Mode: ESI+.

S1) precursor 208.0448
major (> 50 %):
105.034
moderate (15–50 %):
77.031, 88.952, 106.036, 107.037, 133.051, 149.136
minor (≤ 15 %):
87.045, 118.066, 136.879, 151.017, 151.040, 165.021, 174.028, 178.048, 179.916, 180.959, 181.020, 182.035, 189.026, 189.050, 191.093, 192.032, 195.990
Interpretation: Formula: undetermined. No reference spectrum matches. Observed at 161 s.

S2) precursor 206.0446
major (> 50 %):
178.051 [C9H8NO3+ (loss of CO)], 206.045 [precursor]
moderate (15–50 %):
160.038 [C9H6NO2+ (loss of CH2O2)]
minor (≤ 15 %):
85.030 [C4H5O2+], 89.936, 118.064, 123.948, 132.043, 133.019, 142.949, 144.995, 160.948, 169.052, 177.835, 179.052, 186.953, 195.975, 197.009
Interpretation: Ion C10H8NO4+, likely [M+H]+ of C10H7NO4; structure open. A better scan would help confirm this. Observed at 177 s.
Chance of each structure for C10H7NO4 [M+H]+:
- xanthurenic acid, O=C(O)c1cc(O)c2cccc(O)c2n1, p=14%
- other, p=86%

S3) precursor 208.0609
major (> 50 %):
162.056 [C9H8NO2+ (loss of CH2O2)], 208.060 [precursor]
moderate (15–50 %):
190.046
minor (≤ 15 %):
84.960, 89.060, 113.960, 125.075, 134.940, 144.046, 158.020, 162.030, 163.057, 175.101, 178.049, 182.035, 184.965, 185.063, 201.003, 206.043
Interpretation: Ion C10H10NO4+, likely [M+H]+ of C10H9NO4; structure open. A better scan would help confirm this. Observed at 185 s.

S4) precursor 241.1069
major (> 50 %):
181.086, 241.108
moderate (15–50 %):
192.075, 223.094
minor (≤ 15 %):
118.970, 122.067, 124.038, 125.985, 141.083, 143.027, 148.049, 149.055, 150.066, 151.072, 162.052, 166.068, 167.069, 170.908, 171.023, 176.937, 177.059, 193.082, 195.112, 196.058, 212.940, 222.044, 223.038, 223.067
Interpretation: Ion C12H17O5+, likely [M+H]+ of C12H16O5; structure open. Observed at 189 s.

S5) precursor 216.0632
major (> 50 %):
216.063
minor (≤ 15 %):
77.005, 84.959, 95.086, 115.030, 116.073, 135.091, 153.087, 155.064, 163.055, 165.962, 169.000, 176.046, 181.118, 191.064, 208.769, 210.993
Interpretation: Composition C10H11NNaO3+; not identified further. Another ion of the same compound would help confirm this. Observed at 193 s.

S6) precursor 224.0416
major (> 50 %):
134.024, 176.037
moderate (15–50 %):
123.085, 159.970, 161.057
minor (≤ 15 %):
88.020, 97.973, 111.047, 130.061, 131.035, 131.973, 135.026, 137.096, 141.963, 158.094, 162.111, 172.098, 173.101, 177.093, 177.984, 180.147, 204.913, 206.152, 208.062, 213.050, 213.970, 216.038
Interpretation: Ion formula probably C7H14NO3S2+. A better scan would help confirm this. Much of the strong signal is not assigned to this ion. Observed at 194 s.

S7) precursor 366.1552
major (> 50 %):
190.122 [C12H16NO+], 366.153 [precursor]
minor (≤ 15 %):
89.065, 91.054 [C7H7+], 134.098, 147.064 [C6H11O4+], 148.071, 149.076, 160.076 [C10H10NO+], 161.084, 162.130, 172.095, 174.097, 188.109 [C12H14NO+], 190.093, 191.068, 191.096, 191.125, 194.091, 205.098, 215.021, 241.031, 251.146, 254.041, 275.089, 282.022, 300.219, 339.011
Interpretation: Ion formula probably C18H24NO7+. Observed at 195 s.

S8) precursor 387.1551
major (> 50 %):
194.081 [C10H12NO3+]
moderate (15–50 %):
76.039 [C2H6NO2+]
minor (≤ 15 %):
78.045, 141.073, 142.078, 164.036, 191.924, 195.085, 209.098 [C15H13O+], 211.042, 216.056, 224.090 [C11H14NO4+], 253.075, 257.039, 258.146, 259.085, 268.042, 275.070 [C18H11O3+], 278.106, 287.040, 289.987, 298.199, 322.018, 326.112, 341.955, 363.238, 370.162, 385.145
Interpretation: Ion formula probably C20H23N2O6+. Observed at 196 s.

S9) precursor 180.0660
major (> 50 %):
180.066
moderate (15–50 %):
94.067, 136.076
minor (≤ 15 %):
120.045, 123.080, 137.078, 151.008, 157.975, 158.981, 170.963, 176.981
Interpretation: Composition C9H10NO3+; not identified further. Observed at 201 s.

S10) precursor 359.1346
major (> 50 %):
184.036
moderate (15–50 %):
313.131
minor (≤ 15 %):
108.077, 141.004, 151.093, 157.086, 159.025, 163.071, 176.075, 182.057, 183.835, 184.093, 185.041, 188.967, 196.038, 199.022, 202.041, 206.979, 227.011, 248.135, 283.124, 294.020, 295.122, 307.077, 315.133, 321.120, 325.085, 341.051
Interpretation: Losses from the precursor: CH2O2 to 313.131. Formula: undetermined. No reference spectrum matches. Observed at 206 s.

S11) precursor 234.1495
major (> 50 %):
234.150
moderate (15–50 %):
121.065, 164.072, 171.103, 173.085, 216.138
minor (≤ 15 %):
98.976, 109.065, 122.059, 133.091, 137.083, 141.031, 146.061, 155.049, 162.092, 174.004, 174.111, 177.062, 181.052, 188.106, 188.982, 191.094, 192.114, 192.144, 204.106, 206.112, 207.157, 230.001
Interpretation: Composition C14H20NO2+; not identified further. Observed at 208 s.

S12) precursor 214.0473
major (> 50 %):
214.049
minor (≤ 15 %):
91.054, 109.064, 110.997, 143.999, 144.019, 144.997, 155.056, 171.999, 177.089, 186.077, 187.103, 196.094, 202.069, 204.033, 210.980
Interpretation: Composition C10H9NNaO3+; not identified further. Another ion of the same compound would help confirm this. Observed at 211 s.

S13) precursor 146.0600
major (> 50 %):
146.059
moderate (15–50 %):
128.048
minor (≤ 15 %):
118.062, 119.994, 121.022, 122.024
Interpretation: Composition C9H8NO+; not identified further. May be an in-source fragment. Observed at 212 s.

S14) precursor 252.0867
major (> 50 %):
177.055 [C10H9O3+ (loss of C2H5NO2)]
minor (≤ 15 %):
84.090, 99.043, 108.035, 130.060, 135.088, 139.999, 145.011, 145.025, 147.017, 147.064, 148.075 [C9H10NO+], 149.061, 158.997, 166.068, 175.063, 176.077, 177.021, 188.974, 190.085 [C11H12NO2+ (loss of CH2O3)], 192.064, 208.849, 213.855, 225.155, 243.026, 246.941, 249.034, 252.083
Interpretation: Ion C12H14NO5+, likely [M+H]+ of C12H13NO5; structure open. Observed at 217 s.
Chance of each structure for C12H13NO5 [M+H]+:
- N-feruloylglycine, COc1cc(C=CC(=O)NCC(=O)O)ccc1O, p=42%
- Prolipyrone C, CC(=CC(=O)NCC(=O)O)c1ccc(C)c(=O)o1, p=4%
- other, p=54%

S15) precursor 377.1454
major (> 50 %):
377.146 [precursor]
moderate (15–50 %):
243.087
minor (≤ 15 %):
120.093, 128.969, 137.850, 170.072 [C10H8N3+], 172.087 [C10H10N3+], 187.114, 191.077 [C5H11N4O4+], 192.096, 197.089, 198.069, 200.077, 201.071, 208.096 [C11H14NO3+], 216.081 [C16H10N+], 216.109, 217.143, 218.095, 232.056, 244.087 [C16H10N3+], 244.128, 258.933, 319.038, 333.098, 359.136 [C17H19N4O5+ (loss of H2O)], 374.212, 375.171
Interpretation: [M+H]+ of C17H20N4O6; best candidate, uncertain: Riboflavin, Cc1cc2nc3c(=O)[nH]c(=O)nc-3n(CC(O)C(O)C(O)CO)c2cc1C. Likely class: Pteridines and derivatives. Observed at 219 s.
Chance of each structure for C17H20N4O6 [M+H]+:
- Riboflavin, Cc1cc2nc3c(=O)[nH]c(=O)nc-3n(CC(O)C(O)C(O)CO)c2cc1C, p=59%
- other, p=41%

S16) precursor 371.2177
major (> 50 %):
186.112 [C9H16NO3+]
moderate (15–50 %):
83.087 [C6H11+]
minor (≤ 15 %):
111.078, 117.068, 119.051, 120.054, 133.084, 142.074, 153.038 [C4H9O6+], 161.097 [C11H13O+], 180.088, 187.116, 191.119 [C11H15N2O+], 195.012, 197.123, 197.164 [C11H21N2O+], 221.031, 224.064, 228.088 [C10H14NO5+], 234.106, 246.033, 251.123 [C9H19N2O6+], 267.936, 307.982, 311.019, 337.046, 353.956, 367.162
Interpretation: Ion formula probably C18H31N2O6+. Observed at 220 s.

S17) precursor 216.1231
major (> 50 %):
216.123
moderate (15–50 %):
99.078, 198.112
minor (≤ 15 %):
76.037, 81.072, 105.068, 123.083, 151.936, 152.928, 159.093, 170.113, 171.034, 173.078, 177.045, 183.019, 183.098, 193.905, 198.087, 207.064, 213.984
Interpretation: Ion formula probably C10H18NO4+. Observed at 221 s.

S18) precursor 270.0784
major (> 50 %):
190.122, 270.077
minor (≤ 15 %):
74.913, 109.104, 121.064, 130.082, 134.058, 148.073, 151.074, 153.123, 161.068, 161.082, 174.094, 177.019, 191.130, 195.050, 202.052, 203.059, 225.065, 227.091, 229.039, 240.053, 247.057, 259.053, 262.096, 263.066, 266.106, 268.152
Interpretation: Losses from the precursor: SO3 to 190.122. Candidate ion formulas, none certain: C12H16NO4S+ 0.19. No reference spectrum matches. Observed at 226 s.

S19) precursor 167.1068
major (> 50 %):
121.064 [C8H9O+ (loss of C2H6O)], 167.107 [precursor]
moderate (15–50 %):
84.960, 149.095 [C10H13O+ (loss of H2O)]
minor (≤ 15 %):
83.051, 85.067, 97.989, 99.025, 107.053, 107.084, 109.066, 113.985, 121.100, 122.067, 122.103, 124.091, 125.988, 131.992, 132.021, 136.052, 143.996, 145.190, 150.011, 152.056, 154.061, 155.009, 157.037, 162.010
Interpretation: Ion C10H15O2+, likely [M+H]+ of C10H14O2; structure open. A better scan would help confirm this. Observed at 227 s.

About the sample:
Organism or sample type: Mus musculus
Instrument: Bruker impact HD (Q-TOF)
Study design: Metabolomics of maternal and fetal tissues and biofluids in a mouse maternal immune stimulation (MIA) model at embryonic day 17.5. Dams were injected with saline or poly(I:C), and many organs were sampled to study the fetomaternal metabolome and the microbiome's role.
Preparation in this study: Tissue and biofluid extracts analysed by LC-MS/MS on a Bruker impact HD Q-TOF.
Sample: treatment: poly(I:C) (maternal immune stimulation); material: urine; time: embryonic day 17.5
Dataset: Maternal and fetal metabolites during MIA (mouse) E17.5
MassIVE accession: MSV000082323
